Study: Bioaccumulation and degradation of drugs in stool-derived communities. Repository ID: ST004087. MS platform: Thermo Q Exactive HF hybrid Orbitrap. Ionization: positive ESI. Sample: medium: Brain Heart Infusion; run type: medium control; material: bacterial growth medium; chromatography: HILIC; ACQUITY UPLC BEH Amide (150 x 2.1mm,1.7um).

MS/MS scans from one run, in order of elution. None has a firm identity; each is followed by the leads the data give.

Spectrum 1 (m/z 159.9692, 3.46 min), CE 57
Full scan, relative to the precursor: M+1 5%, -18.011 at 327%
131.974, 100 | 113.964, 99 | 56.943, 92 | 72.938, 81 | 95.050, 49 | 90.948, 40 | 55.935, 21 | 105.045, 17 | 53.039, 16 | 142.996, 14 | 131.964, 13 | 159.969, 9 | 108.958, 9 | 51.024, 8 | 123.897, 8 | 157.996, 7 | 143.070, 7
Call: Probably not a sample metabolite as such: iron adduct ion, FeC3H6NO3+.

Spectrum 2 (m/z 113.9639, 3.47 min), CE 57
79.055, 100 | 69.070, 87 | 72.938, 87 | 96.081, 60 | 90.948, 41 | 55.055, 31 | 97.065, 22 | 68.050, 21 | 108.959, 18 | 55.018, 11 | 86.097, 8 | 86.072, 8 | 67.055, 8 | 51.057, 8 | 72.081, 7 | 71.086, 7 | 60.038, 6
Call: Probably not a sample metabolite as such: iron adduct ion, FeC2H4NO+. The spectrum may be mixed.

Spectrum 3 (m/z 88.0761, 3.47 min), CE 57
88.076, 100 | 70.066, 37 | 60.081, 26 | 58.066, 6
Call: Tentative composition C4H10NO+. The spectrum may be mixed.
Chance of each structure for C4H9NO [M+H]+: 1-ethylaziridin-2-ol, CCN1CC1O (0.23); 2-(1-Aziridinyl)ethanol, OCCN1CC1 (0.08); 2-(methylamino)prop-2-en-1-ol, C=C(CO)NC (0.07); N-methyl-N-prop-2-enylhydroxylamine, C=CCN(C)O (0.04); something else (0.58)
Fragment ions: 58.066 = C3H8N+; 60.081 = C3H10N+; 70.066 = C4H8N+; 88.076 = C4H10NO+ (precursor)

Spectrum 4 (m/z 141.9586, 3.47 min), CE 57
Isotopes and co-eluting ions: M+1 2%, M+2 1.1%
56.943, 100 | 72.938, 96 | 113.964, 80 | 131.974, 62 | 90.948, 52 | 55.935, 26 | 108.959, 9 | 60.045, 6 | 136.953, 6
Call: Likely inorganic or metal-containing ion.

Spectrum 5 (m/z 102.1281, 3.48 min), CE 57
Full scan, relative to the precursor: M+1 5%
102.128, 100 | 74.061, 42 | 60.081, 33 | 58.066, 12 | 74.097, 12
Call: Tentative composition C6H16N+.
Fragment ions: 58.066 = C3H8N+; 60.081 = C3H10N+; 74.097 = C4H12N+; 102.128 = C6H16N+ (precursor)

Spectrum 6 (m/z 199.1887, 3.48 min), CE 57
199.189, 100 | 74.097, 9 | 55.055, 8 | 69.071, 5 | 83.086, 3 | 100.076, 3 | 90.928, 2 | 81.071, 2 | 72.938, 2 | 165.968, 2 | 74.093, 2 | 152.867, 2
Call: Likely Azacyclotridecan-2-one, O=C1CCCCCCCCCCCN1 (C12H23NO, [M+H]+). The selected precursor is its M+1 isotope peak.

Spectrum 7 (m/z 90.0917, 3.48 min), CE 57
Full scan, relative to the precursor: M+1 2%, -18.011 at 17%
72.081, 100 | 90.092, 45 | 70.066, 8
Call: [M+H]+ of C4H11NO; a weak lead is Dimethylethanolamine, CN(C)CCO or something close to it. Likely class: Organonitrogen compounds.
Chance of each structure for C4H11NO [M+H]+: Dimethylethanolamine, CN(C)CCO (0.45); something else (0.55)
Fragment ions: 72.081 = C4H10N+; 90.092 = C4H12NO+ (precursor)

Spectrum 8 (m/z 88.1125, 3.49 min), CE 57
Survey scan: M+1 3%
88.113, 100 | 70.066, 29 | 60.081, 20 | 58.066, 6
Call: Likely formula C5H13N ([M+H]+, ion C5H14N+).
